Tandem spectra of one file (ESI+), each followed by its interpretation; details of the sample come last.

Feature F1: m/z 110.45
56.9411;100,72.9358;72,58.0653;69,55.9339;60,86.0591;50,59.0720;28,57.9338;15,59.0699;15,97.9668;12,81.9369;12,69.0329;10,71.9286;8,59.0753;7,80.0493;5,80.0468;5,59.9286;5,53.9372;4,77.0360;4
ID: Unassigned. Observed at 366 s.

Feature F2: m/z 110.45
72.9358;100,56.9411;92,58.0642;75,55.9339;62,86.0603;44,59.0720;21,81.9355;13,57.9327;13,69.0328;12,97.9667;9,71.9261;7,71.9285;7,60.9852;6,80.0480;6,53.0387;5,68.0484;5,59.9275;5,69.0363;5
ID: No confident match or formula. Observed at 368 s.

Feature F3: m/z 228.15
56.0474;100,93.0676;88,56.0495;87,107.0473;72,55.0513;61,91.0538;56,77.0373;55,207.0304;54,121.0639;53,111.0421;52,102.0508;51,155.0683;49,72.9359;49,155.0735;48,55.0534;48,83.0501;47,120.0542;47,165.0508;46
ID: Fragments with one fitting formula: 91.0538 C7H7+, 56.0495 C3H6N+. Observed at 378 s.

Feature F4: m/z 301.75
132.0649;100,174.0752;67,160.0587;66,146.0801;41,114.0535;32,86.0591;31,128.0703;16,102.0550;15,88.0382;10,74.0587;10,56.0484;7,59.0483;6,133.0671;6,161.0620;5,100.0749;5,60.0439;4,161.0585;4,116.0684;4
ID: Unassigned. Observed at 367 s.

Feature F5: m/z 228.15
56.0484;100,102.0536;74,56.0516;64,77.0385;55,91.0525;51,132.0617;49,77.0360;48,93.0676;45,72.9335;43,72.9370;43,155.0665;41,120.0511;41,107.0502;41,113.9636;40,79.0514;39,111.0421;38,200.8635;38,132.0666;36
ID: Fragments with one fitting formula: 77.0385 C6H5+. Observed at 373 s.

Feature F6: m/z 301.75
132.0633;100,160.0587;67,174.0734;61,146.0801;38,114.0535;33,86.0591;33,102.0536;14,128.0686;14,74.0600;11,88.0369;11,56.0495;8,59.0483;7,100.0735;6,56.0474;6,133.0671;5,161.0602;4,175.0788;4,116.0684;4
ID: Fragments with one fitting formula: 74.0600 C3H8NO+, 56.0495 C3H6N+. Observed at 374 s.

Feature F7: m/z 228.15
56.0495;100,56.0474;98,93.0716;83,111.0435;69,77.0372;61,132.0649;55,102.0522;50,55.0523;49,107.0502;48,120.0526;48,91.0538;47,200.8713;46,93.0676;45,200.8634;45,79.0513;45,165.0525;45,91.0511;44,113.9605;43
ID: Fragments with one fitting formula: 56.0495 C3H6N+. Observed at 367 s.

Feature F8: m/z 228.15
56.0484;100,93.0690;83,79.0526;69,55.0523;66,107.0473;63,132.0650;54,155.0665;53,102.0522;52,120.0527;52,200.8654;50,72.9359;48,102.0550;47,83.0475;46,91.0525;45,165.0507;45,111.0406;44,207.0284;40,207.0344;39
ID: No annotation. Observed at 378 s.

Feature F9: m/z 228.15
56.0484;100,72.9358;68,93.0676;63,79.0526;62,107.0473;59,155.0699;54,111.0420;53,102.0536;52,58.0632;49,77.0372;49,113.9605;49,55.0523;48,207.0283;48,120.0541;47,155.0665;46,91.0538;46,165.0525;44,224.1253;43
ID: Unknown. Observed at 375 s.

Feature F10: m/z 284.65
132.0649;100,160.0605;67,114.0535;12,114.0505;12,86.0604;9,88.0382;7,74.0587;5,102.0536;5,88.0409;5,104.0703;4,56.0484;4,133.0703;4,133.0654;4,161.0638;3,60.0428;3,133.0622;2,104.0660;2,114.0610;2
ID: Not annotated. Observed at 367 s.

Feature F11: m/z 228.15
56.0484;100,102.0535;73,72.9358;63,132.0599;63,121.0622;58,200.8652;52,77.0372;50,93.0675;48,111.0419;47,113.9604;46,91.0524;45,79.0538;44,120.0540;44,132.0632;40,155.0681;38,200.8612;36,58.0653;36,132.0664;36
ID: Fragments with one fitting formula: 58.0653 C3H8N+. Observed at 367 s.

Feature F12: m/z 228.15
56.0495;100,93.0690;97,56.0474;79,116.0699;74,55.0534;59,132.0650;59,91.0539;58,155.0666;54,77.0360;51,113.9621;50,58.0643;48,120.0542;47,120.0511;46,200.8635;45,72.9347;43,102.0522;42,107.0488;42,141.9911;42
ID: Fragments with one fitting formula: 91.0539 C7H7+, 56.0495 C3H6N+. Observed at 371 s.

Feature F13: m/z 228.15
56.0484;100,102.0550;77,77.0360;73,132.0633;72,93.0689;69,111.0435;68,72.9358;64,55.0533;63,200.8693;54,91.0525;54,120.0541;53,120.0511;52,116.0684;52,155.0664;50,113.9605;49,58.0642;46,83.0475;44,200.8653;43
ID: Not annotated. Observed at 376 s.

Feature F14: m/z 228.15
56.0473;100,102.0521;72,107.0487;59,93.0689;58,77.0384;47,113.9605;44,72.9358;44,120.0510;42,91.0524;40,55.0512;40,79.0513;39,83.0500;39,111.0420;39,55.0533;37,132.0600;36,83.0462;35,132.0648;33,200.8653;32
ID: Fragments with one fitting formula: 77.0384 C6H5+. Observed at 369 s.

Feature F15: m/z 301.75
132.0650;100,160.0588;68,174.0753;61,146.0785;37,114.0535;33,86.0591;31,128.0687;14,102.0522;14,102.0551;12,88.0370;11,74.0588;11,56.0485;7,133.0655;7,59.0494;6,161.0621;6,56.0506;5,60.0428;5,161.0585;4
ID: Fragments with one fitting formula: 59.0494 C3H7O+. Observed at 372 s.

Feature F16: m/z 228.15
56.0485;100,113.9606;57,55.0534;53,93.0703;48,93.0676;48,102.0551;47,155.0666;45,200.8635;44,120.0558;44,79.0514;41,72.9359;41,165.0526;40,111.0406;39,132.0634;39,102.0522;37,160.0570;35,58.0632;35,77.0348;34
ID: Fragments with one fitting formula: 120.0558 C6H6N3+, 93.0703 C7H9+. Observed at 372 s.

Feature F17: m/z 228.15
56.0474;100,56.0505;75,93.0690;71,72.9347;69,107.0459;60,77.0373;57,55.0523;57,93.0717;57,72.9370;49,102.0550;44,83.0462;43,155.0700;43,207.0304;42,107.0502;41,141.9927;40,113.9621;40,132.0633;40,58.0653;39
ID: Fragments with one fitting formula: 58.0653 C3H8N+. Observed at 373 s.

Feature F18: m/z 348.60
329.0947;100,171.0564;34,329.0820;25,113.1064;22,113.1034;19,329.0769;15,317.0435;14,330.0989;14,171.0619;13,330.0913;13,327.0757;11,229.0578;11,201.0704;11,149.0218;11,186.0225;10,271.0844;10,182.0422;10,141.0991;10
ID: No confident match or formula. Observed at 373 s.

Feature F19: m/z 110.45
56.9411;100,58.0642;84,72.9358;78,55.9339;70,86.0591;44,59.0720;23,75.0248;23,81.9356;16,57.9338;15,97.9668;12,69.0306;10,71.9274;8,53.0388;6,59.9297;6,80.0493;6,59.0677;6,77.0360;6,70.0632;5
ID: No confident match or formula. Observed at 375 s.

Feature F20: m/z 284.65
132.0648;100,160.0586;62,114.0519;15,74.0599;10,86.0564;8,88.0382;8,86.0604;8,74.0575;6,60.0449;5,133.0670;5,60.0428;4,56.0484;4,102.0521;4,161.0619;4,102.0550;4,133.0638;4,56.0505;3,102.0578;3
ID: Fragments with one fitting formula: 74.0599 C3H8NO+. Observed at 369 s.

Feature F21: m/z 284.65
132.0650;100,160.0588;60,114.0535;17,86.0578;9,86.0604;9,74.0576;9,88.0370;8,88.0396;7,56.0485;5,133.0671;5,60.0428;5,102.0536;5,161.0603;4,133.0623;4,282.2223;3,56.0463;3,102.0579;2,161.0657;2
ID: No annotation. Observed at 377 s.

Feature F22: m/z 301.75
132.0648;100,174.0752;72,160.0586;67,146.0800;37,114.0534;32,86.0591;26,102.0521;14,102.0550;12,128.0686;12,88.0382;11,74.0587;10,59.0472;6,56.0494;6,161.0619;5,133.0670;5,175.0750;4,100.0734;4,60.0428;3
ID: Fragments with one fitting formula: 56.0494 C3H6N+. Observed at 369 s.

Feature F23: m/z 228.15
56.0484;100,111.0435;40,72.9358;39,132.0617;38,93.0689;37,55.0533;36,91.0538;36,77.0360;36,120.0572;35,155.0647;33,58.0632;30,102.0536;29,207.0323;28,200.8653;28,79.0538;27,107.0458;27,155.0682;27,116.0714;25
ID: Fragments with one fitting formula: 79.0538 C6H7+. Observed at 375 s.

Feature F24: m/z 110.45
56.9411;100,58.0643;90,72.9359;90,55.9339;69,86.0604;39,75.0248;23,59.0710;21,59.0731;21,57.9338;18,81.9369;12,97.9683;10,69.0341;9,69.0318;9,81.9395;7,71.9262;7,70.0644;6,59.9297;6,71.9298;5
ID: No confident match or formula. Observed at 373 s.

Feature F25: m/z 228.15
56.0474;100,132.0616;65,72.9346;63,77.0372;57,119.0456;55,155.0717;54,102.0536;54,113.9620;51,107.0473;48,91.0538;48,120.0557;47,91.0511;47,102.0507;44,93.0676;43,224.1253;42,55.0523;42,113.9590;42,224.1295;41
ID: Fragments with one fitting formula: 120.0557 C6H6N3+. Observed at 370 s.

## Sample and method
Source given for the study: Water
Preparation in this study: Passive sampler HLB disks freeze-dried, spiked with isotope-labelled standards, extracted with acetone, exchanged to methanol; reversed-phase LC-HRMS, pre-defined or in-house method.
Method: in-house method, reversed-phase LC-HRMS
Material: river water passive sampler extract
